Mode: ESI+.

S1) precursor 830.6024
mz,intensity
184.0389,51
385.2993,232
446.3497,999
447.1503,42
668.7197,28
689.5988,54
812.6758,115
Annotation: Tentative composition C49H85NO7P+. Class: Glycerophospholipids. A better scan would help confirm this. Retention time: 3142 s.
Assigned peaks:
  689.5988 C44H82O3P+
  184.0389 C11H6NO2+

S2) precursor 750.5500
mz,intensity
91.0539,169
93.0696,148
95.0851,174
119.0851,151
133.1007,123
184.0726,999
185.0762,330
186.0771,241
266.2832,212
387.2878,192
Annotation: Small ions: 133.1007 C10H13+, 119.0851 C9H11+, 95.0851 C7H11+, 93.0696 C7H9+, 91.0539 C7H7+. Often a marker: 91.0539 (benzyl or tropylium); isomers are possible. Retention time: 3105 s.

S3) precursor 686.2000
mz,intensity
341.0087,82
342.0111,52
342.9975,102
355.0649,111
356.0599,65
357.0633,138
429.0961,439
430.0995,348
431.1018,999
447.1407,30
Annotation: Likely siloxane background ion. A better scan would help confirm this. Retention time: 3101 s.

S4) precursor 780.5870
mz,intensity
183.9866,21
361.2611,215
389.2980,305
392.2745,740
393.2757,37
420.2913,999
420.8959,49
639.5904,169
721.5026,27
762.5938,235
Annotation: Ion formula C45H83NO7P+; adduct and structure open. A better scan would help confirm this. Retention time: 3203 s.

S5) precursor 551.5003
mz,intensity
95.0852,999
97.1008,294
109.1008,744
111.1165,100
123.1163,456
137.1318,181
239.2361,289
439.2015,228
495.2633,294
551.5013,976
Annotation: Ion formula C35H67O4+; adduct and structure open. Class: Glycerolipids. Retention time: 3215 s.
Assigned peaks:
  551.5013 precursor
  239.2361 C16H31O+
  137.1318 C10H17+
  123.1163 C9H15+
  111.1165 C8H15+
  109.1008 C8H13+
  97.1008 C7H13+
  95.0852 C7H11+

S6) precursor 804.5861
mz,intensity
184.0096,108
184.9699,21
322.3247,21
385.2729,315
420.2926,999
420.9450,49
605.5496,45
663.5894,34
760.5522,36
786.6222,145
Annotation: Tentative composition C47H83NO7P+. Class: Glycerophospholipids. Retention time: 3152 s.
Assigned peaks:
  605.5496 C39H73O4+
  385.2729 C25H37O3+

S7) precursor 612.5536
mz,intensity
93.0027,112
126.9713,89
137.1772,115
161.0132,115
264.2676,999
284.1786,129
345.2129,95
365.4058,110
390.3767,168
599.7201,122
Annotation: Tentative composition C37H74NO5+. Retention time: 3192 s.
Assigned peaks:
  264.2676 C18H34N+

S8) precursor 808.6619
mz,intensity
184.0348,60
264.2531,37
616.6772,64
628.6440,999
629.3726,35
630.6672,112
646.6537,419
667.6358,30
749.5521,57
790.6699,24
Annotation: Ion formula C48H90NO8+; adduct and structure open. A better scan would help confirm this. Retention time: 3179 s.

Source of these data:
Species: Homo sapiens
Instrument: LTQ Orbitrap Velos
Preparation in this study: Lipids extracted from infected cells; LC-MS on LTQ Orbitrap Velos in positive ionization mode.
Strain: 2B4
Treatment: icSARS-CoV delta ORF6 mutant infection
Time: 72 h post-infection
Method: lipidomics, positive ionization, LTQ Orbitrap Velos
Dose: MOI 5
Material: cells
Dataset: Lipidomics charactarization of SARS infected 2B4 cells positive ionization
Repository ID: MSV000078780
